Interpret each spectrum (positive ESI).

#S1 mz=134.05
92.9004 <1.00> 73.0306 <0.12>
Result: Reads as inorganic or metal-containing ion. A better scan would help confirm this. (p = 0.78). Retention 2.9 min.

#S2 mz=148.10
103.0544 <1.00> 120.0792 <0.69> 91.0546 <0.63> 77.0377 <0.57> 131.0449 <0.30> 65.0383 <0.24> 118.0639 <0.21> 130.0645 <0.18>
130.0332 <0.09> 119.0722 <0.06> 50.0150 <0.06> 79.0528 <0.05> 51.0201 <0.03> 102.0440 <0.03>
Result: Reads as inorganic or metal-containing ion. A better scan would help confirm this. (p = 0.76). Retention 2.9 min.

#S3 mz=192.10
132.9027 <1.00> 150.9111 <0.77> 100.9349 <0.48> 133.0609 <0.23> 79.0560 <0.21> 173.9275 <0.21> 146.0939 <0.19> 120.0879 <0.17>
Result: Reads as inorganic or metal-containing ion. A better scan would help confirm this. (p = 0.78). Retention 3.0 min.

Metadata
Species: Mus musculus
MS platform: ABI Sciex 5600 TripleTOF
Run details: material: serum; treatment: none (chow diet); genotype: Ahr heterozygous (Ahr+/-); chromatography: Reversed phase; ACQUITY UPLC BEH C18 (100 x 2.1mm,1.7um)
Title: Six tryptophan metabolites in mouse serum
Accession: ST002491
